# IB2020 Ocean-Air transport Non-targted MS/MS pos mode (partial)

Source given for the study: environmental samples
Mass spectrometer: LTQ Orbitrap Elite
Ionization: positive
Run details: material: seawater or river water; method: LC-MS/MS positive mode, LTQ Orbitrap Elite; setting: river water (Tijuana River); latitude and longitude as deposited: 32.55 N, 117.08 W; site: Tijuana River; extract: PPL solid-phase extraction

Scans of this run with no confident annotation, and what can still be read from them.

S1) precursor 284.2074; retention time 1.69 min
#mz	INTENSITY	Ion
70.065	11
84.081	11
89.059	415	C4H9O2+
107.070	30
130.086	11
133.085	628	C6H13O3+
134.089	11
151.096	93	C6H15O4+
177.112	126
195.122	57	C8H19O5+ (C4H11NO lost)
225.125	11
239.148	999	C10H23O6+ (C2H7N lost)
240.152	33
266.111	12
266.140	19
267.137	11
Annotation: Tentatively 3,6,9,12,15-Pentaoxaheptadecan-1-ol, CCOCCOCCOCCOCCOCCO (C12H26O6, [M+NH4]+). Likely class: Organooxygen compounds. (p = 0.55).
Structure candidates for C12H26O6 [M+NH4]+, most likely first: 3,6,9,12,15-Pentaoxaheptadecan-1-ol, CCOCCOCCOCCOCCOCCO (55%); not listed (45%)

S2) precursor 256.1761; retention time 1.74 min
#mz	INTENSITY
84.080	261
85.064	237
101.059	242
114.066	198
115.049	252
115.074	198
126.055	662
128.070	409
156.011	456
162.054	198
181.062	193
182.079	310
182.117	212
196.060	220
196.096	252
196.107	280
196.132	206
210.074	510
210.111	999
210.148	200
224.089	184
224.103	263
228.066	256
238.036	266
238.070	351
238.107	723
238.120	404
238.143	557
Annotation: By mass alone: 114.066 C4H8N3O+, 84.080 C5H10N+. Commonly read as 84.080 (lysine or pipecolate immonium), though other structures fit.

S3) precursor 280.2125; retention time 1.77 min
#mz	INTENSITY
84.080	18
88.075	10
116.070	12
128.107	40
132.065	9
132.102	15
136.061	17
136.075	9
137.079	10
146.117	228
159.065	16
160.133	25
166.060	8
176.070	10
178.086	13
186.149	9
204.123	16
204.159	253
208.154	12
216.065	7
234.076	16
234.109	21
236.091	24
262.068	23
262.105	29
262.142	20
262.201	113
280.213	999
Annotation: Ranked ion formulas (unconfirmed): C13H30NO5+ (score 0.91, explains 59%). If right, neutral C13H29NO5, [M+H]+. Assuming C13H30NO5+: peaks explained: 262.201 C13H28NO4+, 208.154 C9H22NO4+, 204.159 C10H22NO3+, 160.133 C8H18NO2+, 146.117 C7H16NO2+, 132.102 C6H14NO2+, 128.107 C7H14NO+, 116.070 C5H10NO2+, 84.080 C5H10N+. Losses from the precursor: H2O to 262.201.

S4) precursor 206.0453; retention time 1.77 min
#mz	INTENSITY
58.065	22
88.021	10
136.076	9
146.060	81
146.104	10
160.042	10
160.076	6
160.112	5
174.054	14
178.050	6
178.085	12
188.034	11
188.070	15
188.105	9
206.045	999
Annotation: Best ion formula, uncertain: C10H8NO4+.

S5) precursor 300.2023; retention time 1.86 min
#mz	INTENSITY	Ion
70.065	66
84.081	94
86.096	56
87.044	999	C4H7O2+
99.044	68	C5H7O2+
101.060	47	C5H9O2+
111.027	55
116.071	96
128.070	49
130.086	104
131.070	418	C6H11O3+
144.066	54
154.086	68	C8H12NO2+
176.092	70
197.093	47
213.124	58
219.123	523	C10H19O5+ (C2H11NO2 lost)
237.134	105
240.087	70
240.124	65
254.097	92
254.152	58
264.124	46
268.130	51
272.060	53
282.098	54
282.142	228
282.171	129
Annotation: Tentatively Hexaethylene glycol, OCCOCCOCCOCCOCCOCCO (C12H26O7, [M+NH4]+). A better scan would help confirm this. (p = 0.56).
Structure candidates for C12H26O7 [M+NH4]+, most likely first: Hexaethylene glycol, OCCOCCOCCOCCOCCOCCO (56%); not listed (44%)

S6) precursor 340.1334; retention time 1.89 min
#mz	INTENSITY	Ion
70.065	17
102.054	13
107.049	57	C7H7O+
122.060	35
126.037	19
130.086	13
132.102	100	C6H14NO2+
143.063	23
160.042	58	C6H10NO2S+ (piece *C1NC(C(=O)O)C(C)(C)S1)
163.086	19
164.070	30
174.059	23
178.050	14
189.069	999	C7H13N2O2S+ (piece *NCC1NC(C(=O)O)C(C)(C)S1)
191.081	67	C10H11N2O2+
195.076	44	C9H11N2O3+
223.071	63	C10H11N2O4+
229.064	115	C9H13N2O3S+
277.100	80	C14H17N2O2S+ (CH5NO2 lost)
278.159	37
294.146	24
294.186	17
295.110	93	C14H19N2O3S+ (CH3NO lost)
305.094	108	C15H17N2O3S+ (H2O + NH3 lost)
321.145	18
322.092	15
322.137	70
323.105	749	C15H19N2O4S+ (NH3 lost)
Annotation: Likely CC1(C)SC(CNC(=O)C(N)c2ccc(O)cc2)NC1C(=O)O (C15H21N3O4S, [M+H]+). Likely class: Carboxylic acids and derivatives. (p = 0.71).
Structure candidates for C15H21N3O4S [M+H]+, most likely first: CC1(C)SC(CNC(=O)C(N)c2ccc(O)cc2)NC1C(=O)O (71%); not listed (29%)

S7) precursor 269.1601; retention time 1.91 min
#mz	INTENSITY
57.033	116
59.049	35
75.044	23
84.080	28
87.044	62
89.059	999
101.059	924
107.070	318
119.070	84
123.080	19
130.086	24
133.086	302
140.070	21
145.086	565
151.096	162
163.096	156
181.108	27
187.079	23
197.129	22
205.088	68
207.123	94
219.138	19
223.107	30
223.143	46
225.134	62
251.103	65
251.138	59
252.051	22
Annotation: Ranked ion formulas (unconfirmed): C11H25O7+ (score 0.69, explains 74%). If right, neutral C11H24O7, [M+H]+. Assuming C11H25O7+: main product ions: 207.123 C9H19O5+, 163.096 C7H15O4+, 151.096 C6H15O4+, 145.086 C7H13O3+, 133.086 C6H13O3+, 119.070 C5H11O3+, 107.070 C4H11O3+, 101.059 C5H9O2+, 89.059 C4H9O2+, 87.044 C4H7O2+, 57.033 C3H5O+.

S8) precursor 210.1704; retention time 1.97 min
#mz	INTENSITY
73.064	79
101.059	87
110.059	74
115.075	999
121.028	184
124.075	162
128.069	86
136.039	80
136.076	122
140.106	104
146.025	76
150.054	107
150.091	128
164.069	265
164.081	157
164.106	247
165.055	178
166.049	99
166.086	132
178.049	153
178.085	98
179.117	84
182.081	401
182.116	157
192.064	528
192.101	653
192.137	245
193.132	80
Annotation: Best ion formula, uncertain: C9H24NO4+. Another ion of the same compound would help confirm this.

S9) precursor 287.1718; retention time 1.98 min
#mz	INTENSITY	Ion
70.065	19
84.080	35
87.044	41	C4H7O2+
102.055	33
116.070	89	C5H10NO2+
128.070	145	C6H10NO2+
129.065	28
130.086	41	C6H12NO2+
133.031	17
140.070	17
142.086	38
144.101	45	C7H14NO2+
158.092	999	C6H12N3O2+
159.113	29
167.093	20
186.112	19
224.128	25
227.103	21
227.139	46	C11H19N2O3+ (CH4N2O lost)
228.133	20
241.102	32
241.154	79
255.136	20
259.071	19
269.092	50
269.115	20
269.149	71
269.190	22
Annotation: Likely formula C12H22N4O4 ([M+H]+, ion C12H23N4O4+). Likely class: Carboxylic acids and derivatives. (p = 0.72)

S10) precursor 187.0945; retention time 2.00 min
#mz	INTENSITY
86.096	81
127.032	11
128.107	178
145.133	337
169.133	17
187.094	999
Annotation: Unassigned.

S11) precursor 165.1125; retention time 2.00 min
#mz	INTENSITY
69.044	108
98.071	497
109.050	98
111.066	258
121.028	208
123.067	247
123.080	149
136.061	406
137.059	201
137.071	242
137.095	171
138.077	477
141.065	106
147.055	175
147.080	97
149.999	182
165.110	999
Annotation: Ion formula C7H17O4+; adduct and structure open. A better scan would help confirm this.

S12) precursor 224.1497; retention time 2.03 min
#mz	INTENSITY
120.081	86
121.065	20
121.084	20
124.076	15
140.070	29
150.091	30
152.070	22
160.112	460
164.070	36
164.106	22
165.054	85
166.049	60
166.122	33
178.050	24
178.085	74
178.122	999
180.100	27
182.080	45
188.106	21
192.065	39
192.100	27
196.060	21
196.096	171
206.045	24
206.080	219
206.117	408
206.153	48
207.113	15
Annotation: No confident match or formula.

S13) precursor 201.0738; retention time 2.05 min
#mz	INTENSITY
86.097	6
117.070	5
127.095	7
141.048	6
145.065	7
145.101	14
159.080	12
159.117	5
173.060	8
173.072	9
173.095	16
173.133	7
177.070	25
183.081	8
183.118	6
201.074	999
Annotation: By mass alone: 117.070 C9H9+.

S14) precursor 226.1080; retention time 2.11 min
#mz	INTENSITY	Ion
101.059	66	C5H9O2+
126.055	159	C6H8NO2+
133.031	13
180.101	7	C10H14NO2+ (CH2O2 lost)
194.092	32
208.060	8
208.093	13
208.109	8
208.131	7
226.107	999	C11H16NO4+ (precursor)
Annotation: Likely formula C11H15NO4 ([M+H]+, ion C11H16NO4+). (p = 0.71).
Structure candidates for C11H15NO4 [M+H]+, most likely first: 5-(3-hydroxy-2-methyl-4-oxo-1-pyridinyl)pentanoic acid, Cc1c(O)c(=O)ccn1CCCCC(=O)O (14%); Cc1c(O)c(=O)ccn1C1CCC(CO)O1 (5%); not listed (81%)

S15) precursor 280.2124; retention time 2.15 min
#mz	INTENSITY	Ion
84.080	6
91.053	9
128.070	6
128.107	81	C7H14NO+
132.102	6
136.061	9
146.081	7
146.117	49	C7H16NO2+
164.070	6
180.102	6
204.159	543	C10H22NO3+ (C3H8O2 lost)
216.102	9
234.076	9
234.097	11
234.114	18
248.073	8
252.124	6
262.069	14
262.105	29
262.144	25
262.200	16
263.139	6
280.211	999	C13H30NO5+ (precursor)
Annotation: Likely formula C13H29NO5 ([M+H]+, ion C13H30NO5+). A better scan would help confirm this. (p = 0.77)

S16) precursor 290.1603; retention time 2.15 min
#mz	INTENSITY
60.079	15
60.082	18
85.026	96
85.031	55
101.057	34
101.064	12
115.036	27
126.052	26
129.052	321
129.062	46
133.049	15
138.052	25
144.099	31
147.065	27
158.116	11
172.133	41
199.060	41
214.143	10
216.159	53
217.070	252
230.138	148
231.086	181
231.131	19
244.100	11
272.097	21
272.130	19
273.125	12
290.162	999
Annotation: Losses from the precursor: C3H9N to 231.086, C2H4O2 to 230.138, C2H2O3 to 216.159. By mass alone: 172.133 C9H18NO2+, 147.065 C6H11O4+.

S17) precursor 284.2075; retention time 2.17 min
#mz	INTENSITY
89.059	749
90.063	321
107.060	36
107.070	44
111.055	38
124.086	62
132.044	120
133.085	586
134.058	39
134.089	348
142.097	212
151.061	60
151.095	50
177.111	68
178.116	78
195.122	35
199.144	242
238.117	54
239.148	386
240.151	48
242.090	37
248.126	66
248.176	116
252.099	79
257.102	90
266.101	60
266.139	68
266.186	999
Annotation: Ion formula C12H30NO6+; adduct and structure open. A better scan would help confirm this.

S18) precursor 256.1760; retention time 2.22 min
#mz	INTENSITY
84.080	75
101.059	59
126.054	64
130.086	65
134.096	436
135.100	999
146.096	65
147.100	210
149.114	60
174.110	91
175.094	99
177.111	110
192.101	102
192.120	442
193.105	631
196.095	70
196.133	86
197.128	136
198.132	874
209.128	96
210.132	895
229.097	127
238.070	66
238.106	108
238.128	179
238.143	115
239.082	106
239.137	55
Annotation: By mass alone: 146.096 C10H12N+.

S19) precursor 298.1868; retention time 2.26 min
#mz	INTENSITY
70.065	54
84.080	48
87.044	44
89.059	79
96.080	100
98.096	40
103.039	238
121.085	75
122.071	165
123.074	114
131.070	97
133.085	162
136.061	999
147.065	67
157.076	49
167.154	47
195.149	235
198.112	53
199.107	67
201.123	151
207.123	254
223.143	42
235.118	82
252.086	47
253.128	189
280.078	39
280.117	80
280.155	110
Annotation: Ion formula C12H28NO7+; adduct and structure open. A better scan would help confirm this.
